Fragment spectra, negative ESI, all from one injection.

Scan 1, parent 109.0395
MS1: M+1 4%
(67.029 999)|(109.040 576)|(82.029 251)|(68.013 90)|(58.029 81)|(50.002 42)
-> Losses from the precursor: HCN to 82.029, C2H2O to 67.029. Fragments with one fitting formula: 82.029 C4H4NO-, 68.013 C3H2NO-, 67.029 C3H3N2-. No formula scored well. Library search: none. RT = 14.2 min Energy setting: 35.

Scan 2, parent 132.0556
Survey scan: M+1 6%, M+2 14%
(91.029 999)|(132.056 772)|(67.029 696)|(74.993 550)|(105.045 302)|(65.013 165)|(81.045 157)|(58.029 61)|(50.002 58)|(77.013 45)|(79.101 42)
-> Losses from the precursor: HCN to 105.045. Fragments with one fitting formula: 105.045 C6H5N2-, 91.029 C5H3N2-. No formula scored well. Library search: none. RT = 14.2 min Energy setting: 35.

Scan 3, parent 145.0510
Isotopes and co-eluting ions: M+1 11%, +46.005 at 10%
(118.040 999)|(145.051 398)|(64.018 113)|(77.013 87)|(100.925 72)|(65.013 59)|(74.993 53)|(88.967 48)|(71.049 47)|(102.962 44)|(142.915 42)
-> C7H5N4-; most likely C7H6N4 as [M-H]-. No structure assigned. RT = 14.2 min Energy setting: 35.
Peak assignments: 64.018 C4H2N- (loss of C3H3N3); 65.013 C3HN2- (loss of C4H4N2); 77.013 C4HN2- (loss of C3H4N2); 118.040 C6H4N3- (loss of HCN); 145.051 precursor

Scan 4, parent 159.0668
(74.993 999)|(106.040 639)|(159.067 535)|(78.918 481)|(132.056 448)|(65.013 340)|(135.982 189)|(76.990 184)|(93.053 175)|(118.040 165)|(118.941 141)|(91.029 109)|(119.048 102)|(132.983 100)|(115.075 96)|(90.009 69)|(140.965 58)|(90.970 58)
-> Fragments with one fitting formula: 118.040 C6H4N3-, 115.075 C6H11O2-, 106.040 C5H4N3-, 91.029 C5H3N2-. No formula scored well. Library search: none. RT = 14.2 min Energy setting: 35.

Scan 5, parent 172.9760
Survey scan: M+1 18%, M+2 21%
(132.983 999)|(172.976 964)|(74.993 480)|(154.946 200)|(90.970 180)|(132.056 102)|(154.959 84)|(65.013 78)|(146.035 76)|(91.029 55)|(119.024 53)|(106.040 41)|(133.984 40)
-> No formula scored well. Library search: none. RT = 14.3 min Energy setting: 35.

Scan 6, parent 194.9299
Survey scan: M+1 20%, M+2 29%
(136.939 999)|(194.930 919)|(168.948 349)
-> Likely inorganic or metal-containing ion. RT = 14.3 min Energy setting: 35.

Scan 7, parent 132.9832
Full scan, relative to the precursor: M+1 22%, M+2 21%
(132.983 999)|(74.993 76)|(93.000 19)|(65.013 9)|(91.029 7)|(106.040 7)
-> No formula scored well. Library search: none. RT = 14.3 min Energy setting: 35.

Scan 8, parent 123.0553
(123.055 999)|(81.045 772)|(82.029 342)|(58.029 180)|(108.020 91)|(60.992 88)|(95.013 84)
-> Losses from the precursor: C2H2O to 81.045. Fragments with one fitting formula: 82.029 C4H4NO-, 81.045 C4H5N2-. No formula scored well. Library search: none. RT = 14.4 min Energy setting: 35.

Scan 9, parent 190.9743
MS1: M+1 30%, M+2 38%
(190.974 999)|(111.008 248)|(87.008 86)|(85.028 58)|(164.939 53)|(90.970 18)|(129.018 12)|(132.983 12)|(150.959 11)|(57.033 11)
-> Losses from the precursor: HPO3 to 111.008. Fragments with one fitting formula: 111.008 C5H3O3-, 87.008 C3H3O3-. No formula scored well. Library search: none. RT = 14.4 min Energy setting: 35.

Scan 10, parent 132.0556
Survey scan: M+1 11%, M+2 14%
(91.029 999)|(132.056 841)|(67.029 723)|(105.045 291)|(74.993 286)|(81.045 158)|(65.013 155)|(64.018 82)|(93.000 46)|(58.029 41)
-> Losses from the precursor: HCN to 105.045. Fragments with one fitting formula: 105.045 C6H5N2-, 91.029 C5H3N2-, 64.018 C4H2N-. No formula scored well. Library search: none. RT = 14.4 min Energy setting: 35.

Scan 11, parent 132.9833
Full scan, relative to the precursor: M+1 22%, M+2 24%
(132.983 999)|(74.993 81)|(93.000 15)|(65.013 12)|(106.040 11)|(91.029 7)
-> No formula scored well. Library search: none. RT = 14.5 min Energy setting: 35.

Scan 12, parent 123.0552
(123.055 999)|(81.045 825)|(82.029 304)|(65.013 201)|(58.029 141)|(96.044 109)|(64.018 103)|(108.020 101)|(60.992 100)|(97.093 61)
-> Losses from the precursor: HCN to 96.044, C2H2O to 81.045. Fragments with one fitting formula: 96.044 C5H6NO-, 82.029 C4H4NO-, 81.045 C4H5N2-. No formula scored well. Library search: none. RT = 14.5 min Energy setting: 35.

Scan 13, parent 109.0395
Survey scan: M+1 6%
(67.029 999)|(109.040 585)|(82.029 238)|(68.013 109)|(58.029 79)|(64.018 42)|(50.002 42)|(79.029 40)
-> Losses from the precursor: HCN to 82.029, C2H2O to 67.029. Fragments with one fitting formula: 82.029 C4H4NO-, 68.013 C3H2NO-, 67.029 C3H3N2-. No formula scored well. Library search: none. RT = 14.6 min Energy setting: 35.

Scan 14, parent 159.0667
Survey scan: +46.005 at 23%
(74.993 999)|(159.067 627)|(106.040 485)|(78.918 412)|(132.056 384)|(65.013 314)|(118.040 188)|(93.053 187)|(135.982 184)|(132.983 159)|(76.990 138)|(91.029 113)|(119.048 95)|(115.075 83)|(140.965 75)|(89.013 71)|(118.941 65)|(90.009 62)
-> Fragments with one fitting formula: 132.056 C7H6N3-, 118.040 C6H4N3-, 115.075 C6H11O2-, 106.040 C5H4N3-, 91.029 C5H3N2-. No formula scored well. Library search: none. RT = 14.6 min Energy setting: 35.

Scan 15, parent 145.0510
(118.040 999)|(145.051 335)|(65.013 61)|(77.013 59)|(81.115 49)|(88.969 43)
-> C7H5N4-; most likely C7H6N4 as [M-H]-. No structure assigned. RT = 14.6 min Energy setting: 35.
Peak assignments: 65.013 C3HN2- (loss of C4H4N2); 77.013 C4HN2- (loss of C3H4N2); 118.040 C6H4N3- (loss of HCN); 145.051 precursor

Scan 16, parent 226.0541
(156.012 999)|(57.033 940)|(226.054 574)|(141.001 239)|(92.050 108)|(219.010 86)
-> Fragments with one fitting formula: 92.050 C6H6N-, 57.033 C3H5O-. No formula scored well. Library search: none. RT = 14.7 min Energy setting: 35.

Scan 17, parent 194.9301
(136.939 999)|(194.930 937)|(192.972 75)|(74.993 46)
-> Likely inorganic or metal-containing ion. RT = 14.7 min Energy setting: 35.

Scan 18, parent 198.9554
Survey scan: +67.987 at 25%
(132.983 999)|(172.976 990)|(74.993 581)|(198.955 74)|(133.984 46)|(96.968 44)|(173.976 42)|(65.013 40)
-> Likely inorganic or metal-containing ion. RT = 14.7 min Energy setting: 35.

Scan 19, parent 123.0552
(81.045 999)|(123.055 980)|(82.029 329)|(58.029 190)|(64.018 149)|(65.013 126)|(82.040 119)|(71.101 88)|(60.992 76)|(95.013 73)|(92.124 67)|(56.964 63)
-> Losses from the precursor: C2H2O to 81.045. Fragments with one fitting formula: 82.040 C3H4N3-, 82.029 C4H4NO-, 81.045 C4H5N2-, 64.018 C4H2N-. No formula scored well. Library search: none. RT = 14.7 min Energy setting: 35.

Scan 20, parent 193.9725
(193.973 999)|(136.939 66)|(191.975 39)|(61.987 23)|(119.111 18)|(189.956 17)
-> Likely inorganic or metal-containing ion. RT = 14.8 min Energy setting: 35.

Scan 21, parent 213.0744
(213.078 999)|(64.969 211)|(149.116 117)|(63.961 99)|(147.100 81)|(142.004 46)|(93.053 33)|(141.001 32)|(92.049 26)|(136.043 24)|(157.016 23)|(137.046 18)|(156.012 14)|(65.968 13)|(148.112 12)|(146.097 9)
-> Fragments with one fitting formula: 92.049 C6H6N-. No formula scored well. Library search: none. The spectrum may be mixed. RT = 14.8 min Energy setting: 35.

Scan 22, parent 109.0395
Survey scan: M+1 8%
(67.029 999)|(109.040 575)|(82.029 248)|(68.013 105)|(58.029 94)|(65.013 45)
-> Losses from the precursor: HCN to 82.029, C2H2O to 67.029. Fragments with one fitting formula: 82.029 C4H4NO-, 68.013 C3H2NO-, 67.029 C3H3N2-. No formula scored well. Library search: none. RT = 14.8 min Energy setting: 35.

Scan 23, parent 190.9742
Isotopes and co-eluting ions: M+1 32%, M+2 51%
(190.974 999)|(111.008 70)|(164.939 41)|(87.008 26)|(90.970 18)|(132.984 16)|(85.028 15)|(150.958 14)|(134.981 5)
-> Losses from the precursor: HPO3 to 111.008. Fragments with one fitting formula: 111.008 C5H3O3-, 87.008 C3H3O3-. No formula scored well. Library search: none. RT = 14.8 min Energy setting: 35.

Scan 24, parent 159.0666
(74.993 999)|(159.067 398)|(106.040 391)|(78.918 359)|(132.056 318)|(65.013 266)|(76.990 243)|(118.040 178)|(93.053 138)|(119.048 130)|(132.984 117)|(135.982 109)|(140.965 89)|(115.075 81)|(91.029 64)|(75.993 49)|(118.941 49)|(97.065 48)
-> Fragments with one fitting formula: 118.040 C6H4N3-, 115.075 C6H11O2-, 106.040 C5H4N3-, 91.029 C5H3N2-. No formula scored well. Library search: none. RT = 14.8 min Energy setting: 35.

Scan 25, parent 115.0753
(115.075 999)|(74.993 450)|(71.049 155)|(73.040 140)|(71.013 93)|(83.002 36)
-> Fragments with one fitting formula: 73.040 C2H5N2O-, 71.049 C4H7O-, 71.013 C3H3O2-. No formula scored well. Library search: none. RT = 14.8 min Energy setting: 35.

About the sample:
Acquired on: Q Exactive
Preparation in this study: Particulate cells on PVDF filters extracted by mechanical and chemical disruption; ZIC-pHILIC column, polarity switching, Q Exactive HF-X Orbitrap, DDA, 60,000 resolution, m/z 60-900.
Run type: standard
Method: HILIC negative mode DDA
Material: standard mix of compounds in water
Sample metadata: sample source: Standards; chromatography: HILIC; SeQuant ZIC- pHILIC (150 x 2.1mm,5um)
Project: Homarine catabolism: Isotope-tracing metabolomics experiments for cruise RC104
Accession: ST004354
